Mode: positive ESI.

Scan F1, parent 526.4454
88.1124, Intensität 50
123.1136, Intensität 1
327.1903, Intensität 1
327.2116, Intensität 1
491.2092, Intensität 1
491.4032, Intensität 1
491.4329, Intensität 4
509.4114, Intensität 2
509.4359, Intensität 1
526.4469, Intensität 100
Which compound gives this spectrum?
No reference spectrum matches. Ranked ion formulas (unconfirmed): C31H60NO5+ (49% of fragment height). Fragments with one fitting formula: 88.1124 C5H14N+. Retention 4.0 min.

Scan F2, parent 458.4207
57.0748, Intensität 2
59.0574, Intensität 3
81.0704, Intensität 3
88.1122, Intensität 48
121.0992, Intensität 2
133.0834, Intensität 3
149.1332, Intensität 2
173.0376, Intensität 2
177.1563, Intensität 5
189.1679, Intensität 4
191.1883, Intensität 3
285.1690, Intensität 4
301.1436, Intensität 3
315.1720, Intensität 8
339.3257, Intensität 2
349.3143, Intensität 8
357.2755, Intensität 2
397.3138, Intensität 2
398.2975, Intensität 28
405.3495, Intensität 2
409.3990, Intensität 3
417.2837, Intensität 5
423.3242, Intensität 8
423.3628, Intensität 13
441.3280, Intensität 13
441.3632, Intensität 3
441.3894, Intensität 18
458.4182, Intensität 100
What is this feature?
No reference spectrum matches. Formula: undetermined. Fragments with one fitting formula: 88.1122 C5H14N+, 81.0704 C6H9+. Retention 4.3 min.

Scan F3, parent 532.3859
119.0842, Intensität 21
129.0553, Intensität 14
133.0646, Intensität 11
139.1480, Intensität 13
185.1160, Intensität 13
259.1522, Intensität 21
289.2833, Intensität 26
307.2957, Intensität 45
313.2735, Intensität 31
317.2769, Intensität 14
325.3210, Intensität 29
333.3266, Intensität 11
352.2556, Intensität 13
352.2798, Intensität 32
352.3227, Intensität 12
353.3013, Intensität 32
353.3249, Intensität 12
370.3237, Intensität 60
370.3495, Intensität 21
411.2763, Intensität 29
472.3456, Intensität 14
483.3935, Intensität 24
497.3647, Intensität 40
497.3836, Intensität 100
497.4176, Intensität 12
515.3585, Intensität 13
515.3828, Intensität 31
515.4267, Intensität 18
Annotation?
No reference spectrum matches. Formula: undetermined. Mass differences fit NH3 to 515.3585, C6H12O6 to 352.3227. Fragments with one fitting formula: 139.1480 C10H19+, 119.0842 C9H11+. Retention 4.3 min.

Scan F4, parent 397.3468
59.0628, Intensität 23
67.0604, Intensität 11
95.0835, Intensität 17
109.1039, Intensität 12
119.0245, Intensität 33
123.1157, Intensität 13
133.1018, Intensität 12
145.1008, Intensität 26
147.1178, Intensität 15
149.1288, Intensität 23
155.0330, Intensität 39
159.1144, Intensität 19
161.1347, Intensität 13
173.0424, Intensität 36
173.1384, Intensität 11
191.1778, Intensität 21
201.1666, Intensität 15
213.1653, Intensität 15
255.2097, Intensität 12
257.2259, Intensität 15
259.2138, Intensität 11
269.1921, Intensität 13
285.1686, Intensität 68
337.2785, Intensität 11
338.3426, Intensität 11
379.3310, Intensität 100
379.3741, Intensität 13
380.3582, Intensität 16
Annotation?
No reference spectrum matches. Formula: undetermined. Fragments with one fitting formula: 173.1384 C7H17N4O+, 145.1008 C11H13+, 123.1157 C9H15+. Retention 4.3 min.

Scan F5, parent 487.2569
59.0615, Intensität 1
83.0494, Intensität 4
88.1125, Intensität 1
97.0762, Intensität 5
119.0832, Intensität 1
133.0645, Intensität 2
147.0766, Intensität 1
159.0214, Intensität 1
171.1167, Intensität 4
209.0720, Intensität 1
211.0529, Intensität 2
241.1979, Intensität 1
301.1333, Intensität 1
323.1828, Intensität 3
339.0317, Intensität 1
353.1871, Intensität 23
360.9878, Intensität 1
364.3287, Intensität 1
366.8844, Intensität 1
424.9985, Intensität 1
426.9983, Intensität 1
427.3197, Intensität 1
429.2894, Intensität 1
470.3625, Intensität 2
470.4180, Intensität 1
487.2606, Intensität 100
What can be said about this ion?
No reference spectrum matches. Formula: undetermined. Fragments with one fitting formula: 171.1167 C13H15+, 97.0762 C5H9N2+, 88.1125 C5H14N+, 83.0494 C5H7O+. Retention 4.4 min.

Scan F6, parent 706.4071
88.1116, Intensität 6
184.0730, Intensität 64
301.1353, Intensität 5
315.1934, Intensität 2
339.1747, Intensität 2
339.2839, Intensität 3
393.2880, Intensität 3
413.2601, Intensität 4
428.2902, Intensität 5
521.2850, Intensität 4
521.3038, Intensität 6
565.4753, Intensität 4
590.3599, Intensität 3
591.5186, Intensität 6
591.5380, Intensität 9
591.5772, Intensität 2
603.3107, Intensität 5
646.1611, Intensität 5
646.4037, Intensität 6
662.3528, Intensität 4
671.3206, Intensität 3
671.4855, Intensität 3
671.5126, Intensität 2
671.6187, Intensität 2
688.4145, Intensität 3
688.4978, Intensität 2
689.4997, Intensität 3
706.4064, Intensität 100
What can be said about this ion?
A weak lead: PS O-32:8, C38H60NO9P, [M+H]+. Retention 4.4 min.
Peaks: 706.4064 = C38H61NO9P+ precursor; 590.3599 = C33H53NO6P+; 521.3038 = C29H46O6P+; 521.2850 = C25H46O9P+; 428.2902 = C23H43NO4P+; 184.0730 = C5H15NO4P+; 88.1116 = C5H14N+

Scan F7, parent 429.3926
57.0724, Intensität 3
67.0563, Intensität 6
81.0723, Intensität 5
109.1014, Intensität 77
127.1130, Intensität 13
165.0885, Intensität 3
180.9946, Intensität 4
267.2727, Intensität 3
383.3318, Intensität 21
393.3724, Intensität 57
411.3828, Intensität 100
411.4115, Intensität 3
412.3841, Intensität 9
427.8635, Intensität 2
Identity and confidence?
Tentative composition C26H53O4+. Another ion of the same compound would help confirm this. Retention 4.6 min.
Peaks: 411.3828 = C26H51O3+; 393.3724 = C26H49O2+; 109.1014 = C8H13+

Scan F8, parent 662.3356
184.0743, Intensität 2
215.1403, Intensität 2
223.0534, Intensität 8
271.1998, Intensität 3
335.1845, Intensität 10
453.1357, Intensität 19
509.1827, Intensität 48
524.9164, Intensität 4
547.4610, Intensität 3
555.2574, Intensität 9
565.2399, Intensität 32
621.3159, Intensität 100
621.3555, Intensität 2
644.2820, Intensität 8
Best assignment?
The ion is C35H54NO7P2+. Another ion of the same compound would help confirm this. Retention 4.7 min.

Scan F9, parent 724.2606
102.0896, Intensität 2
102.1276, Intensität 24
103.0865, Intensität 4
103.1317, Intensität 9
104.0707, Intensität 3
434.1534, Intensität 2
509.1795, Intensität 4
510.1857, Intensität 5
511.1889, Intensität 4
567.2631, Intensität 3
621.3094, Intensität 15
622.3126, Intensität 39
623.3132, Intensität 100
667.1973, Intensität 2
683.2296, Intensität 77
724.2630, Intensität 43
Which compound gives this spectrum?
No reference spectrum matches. Formula: undetermined. Fragments with one fitting formula: 102.1276 C6H16N+. Retention 4.8 min.

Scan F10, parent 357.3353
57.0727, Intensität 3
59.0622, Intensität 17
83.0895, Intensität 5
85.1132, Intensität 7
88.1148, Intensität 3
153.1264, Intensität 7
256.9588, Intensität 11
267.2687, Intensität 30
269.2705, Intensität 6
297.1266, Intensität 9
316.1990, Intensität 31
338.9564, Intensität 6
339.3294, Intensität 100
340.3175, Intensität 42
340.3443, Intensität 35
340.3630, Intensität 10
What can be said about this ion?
The ion is C22H45O3+. This scan alone may not settle the call. Retention 4.9 min.

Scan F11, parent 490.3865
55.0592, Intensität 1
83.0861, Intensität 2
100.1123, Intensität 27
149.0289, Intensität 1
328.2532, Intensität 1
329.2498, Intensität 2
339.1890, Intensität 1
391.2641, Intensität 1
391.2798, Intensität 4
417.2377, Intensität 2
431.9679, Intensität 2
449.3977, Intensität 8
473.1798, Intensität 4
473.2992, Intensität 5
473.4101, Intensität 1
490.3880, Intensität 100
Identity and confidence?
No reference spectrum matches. Formula: undetermined. Fragments with one fitting formula: 100.1123 C6H14N+, 83.0861 C6H11+. Retention 5.0 min.

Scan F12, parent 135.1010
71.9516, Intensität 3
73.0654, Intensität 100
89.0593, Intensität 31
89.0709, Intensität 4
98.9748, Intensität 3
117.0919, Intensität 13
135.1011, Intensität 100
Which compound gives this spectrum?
Tentatively 2-(2-Ethoxyethoxy)ethanol, CCOCCOCCO or a related isomer (C6H14O3, [M+H]+). Retention 5.0 min.
Candidates for C6H14O3 [M+H]+, with the chance of each: 2-(2-Ethoxyethoxy)ethanol, CCOCCOCCO: 47%; something else: 53%
Peaks: 135.1011 = C6H15O3+ precursor; 89.0593 = C4H9O2+; 73.0654 = C4H9O+

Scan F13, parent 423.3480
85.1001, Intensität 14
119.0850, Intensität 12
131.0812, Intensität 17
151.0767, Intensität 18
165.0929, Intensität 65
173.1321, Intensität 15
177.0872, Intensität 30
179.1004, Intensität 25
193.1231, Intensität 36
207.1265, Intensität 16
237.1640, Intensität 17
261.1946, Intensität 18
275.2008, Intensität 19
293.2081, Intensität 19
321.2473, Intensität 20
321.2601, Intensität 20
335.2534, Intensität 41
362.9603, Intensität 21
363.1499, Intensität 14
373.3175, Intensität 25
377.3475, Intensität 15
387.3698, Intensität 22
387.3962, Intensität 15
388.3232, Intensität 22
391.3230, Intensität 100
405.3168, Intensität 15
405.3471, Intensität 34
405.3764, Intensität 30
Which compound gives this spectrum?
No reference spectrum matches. Formula: undetermined. Mass differences fit HCl to 387.3698. Fragments with one fitting formula: 173.1321 C13H17+, 131.0812 C5H11N2O2+, 119.0850 C9H11+, 85.1001 C6H13+. Retention 5.0 min.

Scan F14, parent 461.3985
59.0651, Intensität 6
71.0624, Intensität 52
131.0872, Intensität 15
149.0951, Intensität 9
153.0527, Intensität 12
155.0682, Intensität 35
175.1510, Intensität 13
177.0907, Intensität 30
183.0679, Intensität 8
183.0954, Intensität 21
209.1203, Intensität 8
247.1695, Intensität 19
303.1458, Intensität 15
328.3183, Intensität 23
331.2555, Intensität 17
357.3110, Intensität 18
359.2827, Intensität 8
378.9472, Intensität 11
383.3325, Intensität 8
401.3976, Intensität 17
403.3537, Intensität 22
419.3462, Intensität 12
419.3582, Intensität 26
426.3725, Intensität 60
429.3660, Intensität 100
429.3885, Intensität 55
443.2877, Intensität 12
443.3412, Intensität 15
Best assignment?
Tentative composition C30H53O3+. Retention 5.2 min.

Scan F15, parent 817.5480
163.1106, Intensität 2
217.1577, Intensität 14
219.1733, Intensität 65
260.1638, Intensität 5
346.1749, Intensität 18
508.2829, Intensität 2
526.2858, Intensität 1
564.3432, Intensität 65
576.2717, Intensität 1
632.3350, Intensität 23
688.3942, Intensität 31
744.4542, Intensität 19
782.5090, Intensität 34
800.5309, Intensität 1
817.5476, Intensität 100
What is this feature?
C48H73N4O7+; most likely C48H69N3O7 as [M+NH4]+. No structure assigned. Retention 5.3 min.
Candidates for C48H69N3O7 [M+NH4]+, with the chance of each: CC(C)(C)c1cc(Cn2c(=O)n(Cc3cc(C(C)(C)C)c(O)c(C(C)(C)C)c3)c(=O)n(C(O)c3cc(C(C)(C)C)c(O)c(C(C)(C)C)c3)c2=O)cc(C(C)(C)C)c1O (in silico): 12%; CC(C)(C)c1cc(Cn2c(=O)n(Cc3cc(C(C)(C)C)c(O)c(C(C)(C)C)c3)c(=O)n(Cc3cc(C(C)(C)C)c(O)c(C(C)(C)CO)c3)c2=O)cc(C(C)(C)C)c1O (in silico): 4%; something else: 84%
Peaks: 817.5476 = C48H73N4O7+ precursor; 782.5090 = C48H68N3O6+; 744.4542 = C44H62N3O7+; 688.3942 = C40H54N3O7+; 564.3432 = C33H46N3O5+; 346.1749 = C18H24N3O4+; 260.1638 = C16H22NO2+; 219.1733 = C15H23O+; 217.1577 = C15H21O+

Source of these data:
Organism: Mus musculus
Time: 24 weeks of age
Material: sciatic nerve
Treatment: high-fat diet
Strain: C57BL/6
Dataset: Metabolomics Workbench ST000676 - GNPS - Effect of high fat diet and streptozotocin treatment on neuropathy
